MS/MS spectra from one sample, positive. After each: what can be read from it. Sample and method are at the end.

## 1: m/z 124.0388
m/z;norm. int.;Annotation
124.0385;100;C6H6NO2+ precursor
122.0920;4;
122.0238;3;
111.0313;10;
108.0450;6;
106.0653;3;
106.0292;5;C6H4NO+ (H2O lost)
105.0438;3;
96.0789;4;
96.0437;42;C5H6NO+ (CO lost)
95.0507;2;
94.0642;4;
83.0364;9;
81.0559;9;
80.0496;74;C5H6N+ (CO2 lost)
79.0414;7;
78.0337;45;C5H4N+ (CH2O2 lost)
77.0385;4;
Annotation: Likely nicotinic acid, O=C(O)c1cccnc1 (C6H5NO2, [M+H]+). Retention time: 20 s.
Chance of each structure for C6H5NO2 [M+H]+: nicotinic acid, O=C(O)c1cccnc1 0.87; not listed 0.13

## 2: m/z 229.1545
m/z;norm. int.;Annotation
229.1545;100;C11H21N2O3+ precursor
227.1393;22;
211.1441;19;C11H19N2O2+ (H2O lost)
209.1280;14;
181.1338;14;C10H17N2O+ (CH4O2 lost)
178.0670;22;
163.0875;14;C9H11N2O+ (C2H10O2 lost)
151.1225;30;C9H15N2+ (C2H6O3 lost)
149.0610;39;
147.0910;25;C9H11N2+ (C2H10O3 lost)
142.0861;96;C7H12NO2+ (C4H9NO lost)
122.0840;17;
121.0771;19;C7H9N2+ (C4H12O3 lost)
111.0439;14;C6H7O2+ (C5H14N2O lost)
109.0757;21;C6H9N2+ (C5H12O3 lost)
105.0336;52;C7H5O+ (C4H16N2O2 lost)
98.9764;15;
70.0651;15;C4H8N+ (C7H13NO3 lost)
Annotation: Best ion formula, uncertain: C11H21N2O3+. This scan alone may not settle the call. Retention time: 26 s.

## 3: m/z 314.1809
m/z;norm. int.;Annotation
297.1786;8;
191.0228;36;
178.0665;16;
177.0596;14;
175.0261;8;
173.0115;31;
168.0547;9;
167.0696;8;C9H11O3+ (C3H17NO5 lost)
155.0018;13;
150.0631;10;
149.0593;100;C9H9O2+ (C3H19NO6 lost)
143.0699;50;C7H11O3+ (C5H17NO5 lost)
127.0377;23;C6H7O3+ (C6H21NO5 lost)
113.0598;9;C6H9O2+
105.0326;41;C7H5O+
101.0596;27;C5H9O2+
97.0285;10;C5H5O2+
85.0282;19;C4H5O2+
Annotation: C12H28NO8+; most likely C12H24O8 as [M+NH4]+. No structure assigned. This scan alone may not settle the call. Retention time: 28 s.

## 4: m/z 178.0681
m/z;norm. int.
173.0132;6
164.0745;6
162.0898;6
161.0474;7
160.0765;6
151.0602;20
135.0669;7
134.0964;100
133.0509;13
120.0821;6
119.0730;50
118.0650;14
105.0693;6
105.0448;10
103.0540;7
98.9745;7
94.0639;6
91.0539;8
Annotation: Tentative formulas, best first: C10H12NS+ (score 0.82, explains 50%). The first would be C10H11NS as [M+H]+. Assuming C10H12NS+: main product ions: 134.0964 C9H12N+, 120.0821 C8H10N+, 118.0650 C8H8N+, 105.0693 C8H9+, 103.0540 C8H7+, 94.0639 C6H8N+, 91.0539 C7H7+. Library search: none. Retention time: 29 s.

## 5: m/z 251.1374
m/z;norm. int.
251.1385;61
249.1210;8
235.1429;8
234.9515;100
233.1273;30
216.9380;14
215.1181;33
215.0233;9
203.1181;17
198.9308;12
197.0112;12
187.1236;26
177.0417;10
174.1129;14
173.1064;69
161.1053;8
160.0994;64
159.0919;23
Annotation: Best ion formula, uncertain: C11H20N2NaO3+. This ion alone may not settle the call. Retention time: 48 s.

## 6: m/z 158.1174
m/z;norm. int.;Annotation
142.9836;15;
140.1062;83;C8H14NO+ (H2O lost)
129.0240;7;
127.0073;7;
125.0009;15;
118.0469;7;
113.1146;7;
112.1116;100;C7H14N+ (CH2O2 lost)
110.0966;17;C7H12N+ (CH4O2 lost)
107.0347;6;
106.9915;12;
97.0633;30;C6H9O+ (C2H7NO lost)
97.0060;17;
96.0817;14;C6H10N+ (C2H6O2 lost)
95.0835;11;C7H11+ (CH5NO2 lost)
84.0799;8;C5H10N+ (C3H6O2 lost)
84.0433;9;C4H6NO+ (C4H10O lost)
78.9972;7;
Annotation: C8H16NO2+; most likely C8H15NO2 as [M+H]+. No structure assigned. Retention time: 63 s.

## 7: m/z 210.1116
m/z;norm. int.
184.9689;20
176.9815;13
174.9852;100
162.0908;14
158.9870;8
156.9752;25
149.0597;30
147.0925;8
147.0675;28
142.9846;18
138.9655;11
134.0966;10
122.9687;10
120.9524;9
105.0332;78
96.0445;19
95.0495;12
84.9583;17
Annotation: Best ion formula, uncertain: C11H16NO3+. Some main peaks are unassigned, so the spectrum may be mixed. Retention time: 80 s.

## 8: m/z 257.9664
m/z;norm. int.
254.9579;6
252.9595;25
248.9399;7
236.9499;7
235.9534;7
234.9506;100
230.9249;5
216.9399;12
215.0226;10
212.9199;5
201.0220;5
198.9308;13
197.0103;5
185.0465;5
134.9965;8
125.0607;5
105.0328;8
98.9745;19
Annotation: Reads as inorganic or metal-containing ion. Retention time: 85 s.

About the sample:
Organism: Homo sapiens
Instrument: impact
Sample metadata: method: C18 RP-UHPLC, positive mode, Bruker Maxis Impact; material: Stool
Title: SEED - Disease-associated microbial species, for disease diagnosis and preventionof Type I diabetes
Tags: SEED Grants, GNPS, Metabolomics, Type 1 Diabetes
